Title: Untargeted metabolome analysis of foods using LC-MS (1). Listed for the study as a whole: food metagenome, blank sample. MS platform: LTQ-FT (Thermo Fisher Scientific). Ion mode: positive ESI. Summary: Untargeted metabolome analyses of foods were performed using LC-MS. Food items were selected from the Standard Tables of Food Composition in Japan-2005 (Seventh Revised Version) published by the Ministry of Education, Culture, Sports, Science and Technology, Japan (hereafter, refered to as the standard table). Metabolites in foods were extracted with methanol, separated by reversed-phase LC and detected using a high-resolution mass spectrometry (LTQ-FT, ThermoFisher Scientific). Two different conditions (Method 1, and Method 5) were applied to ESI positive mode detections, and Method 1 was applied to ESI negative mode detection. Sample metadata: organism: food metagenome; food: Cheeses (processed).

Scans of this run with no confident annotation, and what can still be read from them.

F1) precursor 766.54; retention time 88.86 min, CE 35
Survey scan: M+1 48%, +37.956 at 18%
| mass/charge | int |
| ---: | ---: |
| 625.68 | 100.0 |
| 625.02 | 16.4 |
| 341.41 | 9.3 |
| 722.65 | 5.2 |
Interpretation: Ion formula probably C43H77NO8P+. This scan alone may not settle the call.

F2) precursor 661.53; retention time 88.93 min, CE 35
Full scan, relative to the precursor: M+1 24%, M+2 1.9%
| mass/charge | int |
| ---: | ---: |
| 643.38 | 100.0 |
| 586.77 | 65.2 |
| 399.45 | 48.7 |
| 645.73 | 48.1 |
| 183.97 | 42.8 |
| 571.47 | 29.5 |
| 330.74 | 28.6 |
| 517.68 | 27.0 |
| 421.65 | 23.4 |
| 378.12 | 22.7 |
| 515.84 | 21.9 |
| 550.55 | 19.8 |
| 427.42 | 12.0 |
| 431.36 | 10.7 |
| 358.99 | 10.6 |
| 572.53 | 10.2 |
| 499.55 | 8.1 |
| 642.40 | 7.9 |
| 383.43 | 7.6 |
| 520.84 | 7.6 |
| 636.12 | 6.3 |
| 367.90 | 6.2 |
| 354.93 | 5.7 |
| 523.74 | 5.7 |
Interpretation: Reads as inorganic or metal-containing ion. Estimated probability 0.65.

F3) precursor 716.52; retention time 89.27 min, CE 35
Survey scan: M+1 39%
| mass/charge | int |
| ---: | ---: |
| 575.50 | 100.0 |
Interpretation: Ion formula probably C39H75NO8P+. This scan alone may not settle the call. Estimated probability 0.76.
